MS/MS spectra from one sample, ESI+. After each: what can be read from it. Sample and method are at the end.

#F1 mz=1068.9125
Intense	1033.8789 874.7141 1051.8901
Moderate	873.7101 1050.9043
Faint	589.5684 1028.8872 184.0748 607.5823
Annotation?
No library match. No confident formula. Neutral losses: NH3 to 1051.8901, H2O to 1050.9043, H2O + NH3 to 1033.8789. RT 9.7 min.

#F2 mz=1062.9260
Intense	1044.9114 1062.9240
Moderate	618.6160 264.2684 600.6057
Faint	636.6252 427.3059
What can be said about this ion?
The ion is C65H124NO9+. RT 10.1 min.

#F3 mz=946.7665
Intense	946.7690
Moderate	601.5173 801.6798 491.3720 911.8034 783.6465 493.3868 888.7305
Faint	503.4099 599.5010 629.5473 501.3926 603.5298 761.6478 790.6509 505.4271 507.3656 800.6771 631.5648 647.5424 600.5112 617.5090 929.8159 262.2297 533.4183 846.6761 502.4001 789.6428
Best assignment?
Best ion formula, uncertain: C57H104NO9+. This spectrum alone may not be enough to confirm it. (p = 0.51). RT 9.7 min.
Peaks: 946.7690 C57H104NO9+ (precursor); 888.7305 C54H98NO8+; 800.6771 C50H90NO6+; 761.6478 C44H89O9+; 631.5648 C41H75O4+; 601.5173 C39H69O4+; 533.4183 C33H57O5+; 507.3656 C37H47O+; 505.4271 C32H57O4+; 503.4099 C32H55O4+; 501.3926 C32H53O4+; 493.3868 C37H49+; 491.3720 C30H51O5+

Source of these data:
Organism: Mus musculus
This injection: method: QTOF positive mode; treatment: high-fat diet (54% kcal lard); material: sciatic nerve; time: 36 weeks of age; strain: BKS (C57BLKS/J); genotype: wild type
Project: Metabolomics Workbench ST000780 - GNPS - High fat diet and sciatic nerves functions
